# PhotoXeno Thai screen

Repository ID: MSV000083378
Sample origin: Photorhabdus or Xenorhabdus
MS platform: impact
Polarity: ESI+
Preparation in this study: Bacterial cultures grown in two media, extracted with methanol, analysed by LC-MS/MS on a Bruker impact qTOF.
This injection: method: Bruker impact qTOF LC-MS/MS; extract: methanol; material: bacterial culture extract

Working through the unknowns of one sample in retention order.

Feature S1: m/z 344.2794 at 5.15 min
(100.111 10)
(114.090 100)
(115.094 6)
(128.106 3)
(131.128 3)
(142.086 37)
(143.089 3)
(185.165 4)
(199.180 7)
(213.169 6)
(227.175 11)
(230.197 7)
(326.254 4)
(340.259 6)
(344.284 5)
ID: Low-mass fragments fit 100.111 C6H14N+. Ranked ion formulas (unconfirmed): C19H38NO4+ 0.43. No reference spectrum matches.

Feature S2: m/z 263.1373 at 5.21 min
(95.084 43) C7H11+
(97.101 10) C7H13+
(98.023 11) C4H4NO2+
(100.110 28) C6H14N+
(103.054 13) C8H7+
(105.068 14) C8H9+
(109.099 16) C8H13+
(110.070 30)
(115.087 11) C5H11N2O+
(120.080 100) C8H10N+
(121.081 9)
(123.091 8) C7H11N2+
(126.090 11) C7H12NO+
(128.070 10) C6H10NO2+
(129.101 33)
(129.137 8)
(130.065 9) C9H8N+
(135.056 8) C7H7N2O+
(144.079 9) C10H10N+
(151.086 14) C8H11N2O+
(235.106 8) C12H15N2O3+ (loss of C2H4)
(259.249 9)
ID: Ion formula probably C14H19N2O3+. Another ion of the same compound would help confirm this. Estimated probability 0.60.

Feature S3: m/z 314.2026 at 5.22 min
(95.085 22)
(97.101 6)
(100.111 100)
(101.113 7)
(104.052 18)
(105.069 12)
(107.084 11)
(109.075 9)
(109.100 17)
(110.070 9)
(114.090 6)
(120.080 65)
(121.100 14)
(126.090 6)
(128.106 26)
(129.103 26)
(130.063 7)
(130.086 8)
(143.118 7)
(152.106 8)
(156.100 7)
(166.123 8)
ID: Low-mass fragments fit 100.111 C6H14N+, 97.101 C7H13+. No confident formula. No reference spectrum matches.

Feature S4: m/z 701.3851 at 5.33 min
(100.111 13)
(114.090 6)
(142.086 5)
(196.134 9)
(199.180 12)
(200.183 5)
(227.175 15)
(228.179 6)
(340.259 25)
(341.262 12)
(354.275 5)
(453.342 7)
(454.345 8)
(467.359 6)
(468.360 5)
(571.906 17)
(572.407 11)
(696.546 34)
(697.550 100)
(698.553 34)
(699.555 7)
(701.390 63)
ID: Ion formula probably C30H62NaO16+. Another ion of the same compound would help confirm this. Much of the strong signal is not assigned to this ion.

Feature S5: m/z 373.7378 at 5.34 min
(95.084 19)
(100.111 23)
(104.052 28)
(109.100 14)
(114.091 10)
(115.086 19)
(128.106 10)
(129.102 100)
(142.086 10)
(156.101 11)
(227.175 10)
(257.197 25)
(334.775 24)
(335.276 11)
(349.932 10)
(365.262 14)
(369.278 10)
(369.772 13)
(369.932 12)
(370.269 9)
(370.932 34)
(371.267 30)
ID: Low-mass fragments fit 115.086 C5H11N2O+, 100.111 C6H14N+. No confident formula. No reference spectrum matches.

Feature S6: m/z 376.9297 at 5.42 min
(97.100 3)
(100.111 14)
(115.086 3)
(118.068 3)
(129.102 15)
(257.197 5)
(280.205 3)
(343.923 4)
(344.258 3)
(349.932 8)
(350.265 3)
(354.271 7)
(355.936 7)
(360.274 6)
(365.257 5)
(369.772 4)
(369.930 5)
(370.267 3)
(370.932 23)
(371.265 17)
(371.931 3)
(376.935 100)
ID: Low-mass fragments fit 115.086 C5H11N2O+, 100.111 C6H14N+, 97.100 C7H13+. No confident formula. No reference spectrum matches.

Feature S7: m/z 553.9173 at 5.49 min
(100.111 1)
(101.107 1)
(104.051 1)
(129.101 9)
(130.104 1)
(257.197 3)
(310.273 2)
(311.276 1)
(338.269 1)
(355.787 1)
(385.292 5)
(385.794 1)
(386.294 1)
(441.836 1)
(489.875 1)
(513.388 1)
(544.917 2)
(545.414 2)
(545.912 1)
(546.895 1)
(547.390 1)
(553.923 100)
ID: Low-mass fragments fit 101.107 C5H13N2+, 100.111 C6H14N+. No confident formula. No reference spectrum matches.

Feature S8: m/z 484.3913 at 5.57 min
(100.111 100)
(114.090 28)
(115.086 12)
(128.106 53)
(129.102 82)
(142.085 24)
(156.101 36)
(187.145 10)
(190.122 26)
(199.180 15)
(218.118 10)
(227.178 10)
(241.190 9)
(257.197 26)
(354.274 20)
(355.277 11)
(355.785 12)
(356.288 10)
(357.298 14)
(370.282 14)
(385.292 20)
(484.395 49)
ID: Low-mass fragments fit 115.086 C5H11N2O+, 100.111 C6H14N+. No confident formula. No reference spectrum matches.
